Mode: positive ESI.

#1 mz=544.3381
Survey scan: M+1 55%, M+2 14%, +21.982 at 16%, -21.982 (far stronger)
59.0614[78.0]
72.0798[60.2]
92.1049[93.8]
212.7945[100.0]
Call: Composition C26H52NNaO7P+; not identified further. Another ion of the same compound would help confirm this. Some main peaks are unassigned, so the spectrum may be mixed. Retention 1.5 min. Energy setting: 30.

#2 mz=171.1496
55.0551[8.2] "C4H7+"
60.0302[6.0]
72.0453[38.6] "C3H6NO+ (C6H13N lost)"
75.9139[5.6]
83.0863[15.2] "C6H11+ (C3H8N2O lost)"
89.0717[78.1] "C3H9N2O+ (C6H10 lost)"
107.0859[12.8] "C8H11+ (CH8N2O lost)"
111.0808[17.2] "C7H11O+ (C2H8N2 lost)"
125.0963[9.9] "C8H13O+ (CH6N2 lost)"
147.8408[6.1]
153.0915[8.6]
171.1493[100.0] "C9H19N2O+ precursor"
Call: [M+H]+ of C9H18N2O; best candidate, uncertain: 3-Cyclohexyl-1,1-dimethylurea, CN(C)C(=O)NC1CCCCC1. The spectrum may be mixed. Retention 1.6 min. Energy setting: 30.
Chance of each structure for C9H18N2O [M+H]+: 3-Cyclohexyl-1,1-dimethylurea, CN(C)C(=O)NC1CCCCC1: 0.64 | not listed: 0.36

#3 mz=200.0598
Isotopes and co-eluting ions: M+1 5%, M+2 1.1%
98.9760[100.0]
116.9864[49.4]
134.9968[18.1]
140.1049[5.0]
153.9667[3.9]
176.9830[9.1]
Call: Reads as calcium adduct ion (CaC7H14NO3+). Retention 1.6 min. Energy setting: 30.

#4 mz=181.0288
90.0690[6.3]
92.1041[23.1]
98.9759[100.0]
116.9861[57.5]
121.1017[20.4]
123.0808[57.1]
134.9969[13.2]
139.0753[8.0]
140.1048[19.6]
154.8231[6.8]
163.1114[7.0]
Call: Reads as calcium adduct ion (CaC6H9N2O2+). The spectrum may be mixed. Retention 1.6 min. Energy setting: 30.

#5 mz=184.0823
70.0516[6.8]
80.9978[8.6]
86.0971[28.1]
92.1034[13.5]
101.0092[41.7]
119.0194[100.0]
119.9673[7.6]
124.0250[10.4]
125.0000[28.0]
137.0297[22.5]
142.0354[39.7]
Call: Mass differences fit C3H6 to 142.0354. Formula: undetermined. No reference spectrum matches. The spectrum may be mixed. Retention 1.6 min. Energy setting: 30.

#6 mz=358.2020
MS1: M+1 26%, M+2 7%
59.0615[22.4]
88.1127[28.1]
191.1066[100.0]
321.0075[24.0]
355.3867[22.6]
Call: Best ion formula, uncertain: C21H28NO4+. Retention 1.6 min. Energy setting: 30.

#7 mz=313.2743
57.0705[15.5] "C4H9+"
71.0863[19.0] "C5H11+"
81.9192[19.2]
91.0549[100.0] "C7H7+"
95.0861[49.3] "C7H11+"
123.1174[16.0] "C9H15+"
149.0234[35.6]
253.2695[20.0]
Call: Tentatively the lipid MG 16:0 (C19H38O4, [M+H-H2O]+). The spectrum may be mixed. Retention 1.6 min. Energy setting: 30.

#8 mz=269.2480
81.0707[52.5] "C6H9+"
83.0862[58.5] "C6H11+"
92.1038[86.5]
97.1015[53.1] "C7H13+"
109.1019[72.1] "C8H13+"
123.1174[100.0] "C9H15+"
149.1331[58.3]
235.2368[53.4]
Call: C17H33O2+; most likely C17H32O2 as [M+H]+. No structure assigned. The spectrum may be mixed. Retention 1.6 min. Energy setting: 30.

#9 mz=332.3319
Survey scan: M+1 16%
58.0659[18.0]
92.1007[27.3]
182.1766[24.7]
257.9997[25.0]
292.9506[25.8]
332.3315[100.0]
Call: Best ion formula, uncertain: C23H42N+. Retention 1.6 min. Energy setting: 30.

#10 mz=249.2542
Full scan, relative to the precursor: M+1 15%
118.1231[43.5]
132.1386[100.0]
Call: Small ions: 132.1386 C7H18NO+, 118.1231 C6H16NO+. Formula: undetermined. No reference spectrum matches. Retention 1.6 min. Energy setting: 30.

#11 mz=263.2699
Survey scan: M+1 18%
53.8968[4.1]
76.1002[4.1]
92.1024[4.8]
101.0726[3.9]
119.0198[7.7]
132.1385[100.0] "C7H18NO+"
146.1546[11.9] "C8H20NO+"
161.0654[10.5]
164.9304[10.2]
Call: Best ion formula, uncertain: C14H35N2O2+. A better scan would help confirm this. Retention 1.6 min. Energy setting: 30.

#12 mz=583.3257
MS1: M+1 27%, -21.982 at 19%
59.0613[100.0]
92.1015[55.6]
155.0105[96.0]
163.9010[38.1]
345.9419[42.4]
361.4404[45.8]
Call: Best ion formula, uncertain: C27H52O11P+. A better scan would help confirm this. Some main peaks are unassigned, so the spectrum may be mixed. Retention 1.6 min. Energy setting: 30.

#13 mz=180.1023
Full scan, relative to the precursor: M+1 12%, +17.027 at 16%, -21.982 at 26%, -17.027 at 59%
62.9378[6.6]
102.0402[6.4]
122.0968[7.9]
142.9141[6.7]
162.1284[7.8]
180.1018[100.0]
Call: Best ion formula, uncertain: C10H14NO2+. Retention 1.7 min. Energy setting: 30.

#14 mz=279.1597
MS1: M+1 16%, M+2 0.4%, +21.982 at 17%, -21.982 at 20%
57.0709[24.4] "C4H9+"
98.9757[4.3]
149.0235[100.0] "C8H5O3+"
Call: Tentatively Diisobutyl phthalate, CC(C)COC(=O)c1ccccc1C(=O)OCC(C)C or a related isomer (C16H22O4, [M+H]+). Likely class: Benzene and substituted derivatives. Retention 1.7 min. Energy setting: 30.
Chance of each structure for C16H22O4 [M+H]+: Dibutyl phthalate, CCCCOC(=O)c1ccccc1C(=O)OCCCC: 0.30 | Diisobutyl phthalate, CC(C)COC(=O)c1ccccc1C(=O)OCC(C)C: 0.14 | MEHP, CCCCC(CC)COC(=O)c1ccccc1C(=O)O: 0.07 | Octyl hydrogen phthalate, CCCCCCCCOC(=O)c1ccccc1C(=O)O: 0.03 | not listed: 0.46

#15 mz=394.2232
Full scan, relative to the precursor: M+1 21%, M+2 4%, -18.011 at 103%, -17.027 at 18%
63.0048[13.6]
79.8773[13.6]
89.0603[23.3]
135.0808[44.1] "C9H11O+"
168.1032[15.2] "C9H14NO2+"
209.1179[100.0] "C12H17O3+"
354.7846[17.6]
Call: [M+NH4]+ of C21H28O6; probably Bisphenol A bis(2,3-dihydroxypropyl) ether, CC(C)(c1ccc(OCC(O)CO)cc1)c1ccc(OCC(O)CO)cc1 or a near isomer. Likely class: Benzene and substituted derivatives. Retention 1.7 min. Energy setting: 30.
Chance of each structure for C21H28O6 [M+NH4]+: Bisphenol A bis(2,3-dihydroxypropyl) ether, CC(C)(c1ccc(OCC(O)CO)cc1)c1ccc(OCC(O)CO)cc1: 0.44 | not listed: 0.56

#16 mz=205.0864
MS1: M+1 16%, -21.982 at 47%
57.0709[34.3] "C4H9+"
149.0235[100.0] "C8H5O3+ (C4H8 lost)"
Call: Best ion formula, uncertain: C12H13O3+. Likely class: Benzene and substituted derivatives. Retention 1.7 min. Energy setting: 30.
Chance of each structure for C12H14O4 [M+H-H2O]+: Monobutyl phthalate, CCCCOC(=O)c1ccccc1C(=O)O: 0.30 | Diethyl phthalate, CCOC(=O)c1ccccc1C(=O)OCC: 0.08 | not listed: 0.62

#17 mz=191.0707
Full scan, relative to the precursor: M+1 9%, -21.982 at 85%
135.0808[3.8]
149.0235[100.0] "C8H5O3+ (C3H6 lost)"
Call: Best ion formula, uncertain: C11H11O3+. Retention 1.7 min. Energy setting: 30.
Chance of each structure for C11H12O4 [M+H-H2O]+: 2-propoxycarbonylbenzoic acid, CCCOC(=O)c1ccccc1C(=O)O: 0.16 | not listed: 0.84

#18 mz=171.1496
62.9297[6.4]
69.0701[5.9] "C5H9+"
72.0452[44.1] "C3H6NO+ (C6H13N lost)"
83.0862[18.9] "C6H11+ (C3H8N2O lost)"
89.0716[77.4] "C3H9N2O+ (C6H10 lost)"
92.1052[8.7]
93.0706[11.3] "C7H9+ (C2H10N2O lost)"
97.0657[8.7] "C6H9O+ (C3H10N2 lost)"
111.0808[19.8] "C7H11O+ (C2H8N2 lost)"
113.0599[8.9]
116.9620[6.2]
125.0964[7.4] "C8H13O+ (CH6N2 lost)"
153.0908[8.8]
171.1495[100.0] "C9H19N2O+ precursor"
Call: [M+H]+ of C9H18N2O; best candidate, uncertain: 3-Cyclohexyl-1,1-dimethylurea, CN(C)C(=O)NC1CCCCC1. The spectrum may be mixed. Retention 1.7 min. Energy setting: 30.
Chance of each structure for C9H18N2O [M+H]+: 3-Cyclohexyl-1,1-dimethylurea, CN(C)C(=O)NC1CCCCC1: 0.63 | not listed: 0.37

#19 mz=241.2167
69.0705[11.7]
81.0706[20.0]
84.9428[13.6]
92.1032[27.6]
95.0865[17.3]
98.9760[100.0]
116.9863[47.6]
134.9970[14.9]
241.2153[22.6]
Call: Small ions: 95.0865 C7H11+, 81.0706 C6H9+, 69.0705 C5H9+. Formula: undetermined. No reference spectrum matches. The spectrum may be mixed. Retention 1.7 min. Energy setting: 30.

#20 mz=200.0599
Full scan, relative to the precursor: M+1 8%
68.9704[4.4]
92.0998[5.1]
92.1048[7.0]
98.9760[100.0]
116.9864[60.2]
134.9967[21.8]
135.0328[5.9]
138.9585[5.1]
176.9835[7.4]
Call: Reads as calcium adduct ion (CaC7H14NO3+). Retention 1.7 min. Energy setting: 30.

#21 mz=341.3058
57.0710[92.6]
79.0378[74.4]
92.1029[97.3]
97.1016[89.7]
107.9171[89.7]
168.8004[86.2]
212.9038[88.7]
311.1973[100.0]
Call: Best ion formula, uncertain: C21H41O3+. A better scan would help confirm this. Some main peaks are unassigned, so the spectrum may be mixed. The spectrum may be mixed. Retention 1.7 min. Energy setting: 30.

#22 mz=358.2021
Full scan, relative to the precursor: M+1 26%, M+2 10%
76.9411[26.0]
88.1135[35.7]
97.0770[29.2]
135.0812[32.1] "C9H11O+"
147.0311[29.7]
191.1071[100.0] "C12H15O2+"
351.8376[31.6]
Call: Best ion formula, uncertain: C21H28NO4+. Retention 1.8 min. Energy setting: 30.

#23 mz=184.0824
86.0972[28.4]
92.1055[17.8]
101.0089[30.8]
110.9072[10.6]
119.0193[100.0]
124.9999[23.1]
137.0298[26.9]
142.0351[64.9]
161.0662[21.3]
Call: Mass differences fit C3H6 to 142.0351. Formula: undetermined. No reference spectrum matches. The spectrum may be mixed. Retention 1.8 min. Energy setting: 30.

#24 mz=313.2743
57.0708[28.8] "C4H9+"
71.0864[31.3] "C5H11+"
91.0550[100.0] "C7H7+"
92.1051[29.6]
95.0860[43.2] "C7H11+"
131.0078[27.8]
138.1394[25.5]
152.9698[28.8]
168.7962[28.0]
207.0580[27.6]
Call: Best ion formula, uncertain: C19H37O3+. May be an in-source fragment. The spectrum may be mixed. Retention 1.8 min. Energy setting: 30.

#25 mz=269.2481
69.0707[92.2] "C5H9+"
94.9764[49.4]
95.0858[69.1] "C7H11+"
102.9982[55.1]
104.9928[78.8]
109.1014[96.0] "C8H13+"
121.1014[100.0] "C9H13+"
123.0803[68.2] "C8H11O+"
123.1173[66.1] "C9H15+"
198.8863[64.9]
Call: Best ion formula, uncertain: C17H33O2+. The spectrum may be mixed. Retention 1.8 min. Energy setting: 30.
Chance of each structure for C17H32O2 [M+H]+: CCC1(O)CCC2C(C)(C)CCCC2(C)C1CCO: 0.11 | not listed: 0.89

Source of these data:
Source: Homo sapiens
Acquired on: Thermo Q Exactive Orbitrap
Material: melanoma cells
Method: positive ion mode, C18 reversed phase
Extract: methanol
Strain: A375
Sample: chromatography: Reversed phase; Phenomenex Kinetex C18 (30 x 2.1mm,1.7 um)
Title: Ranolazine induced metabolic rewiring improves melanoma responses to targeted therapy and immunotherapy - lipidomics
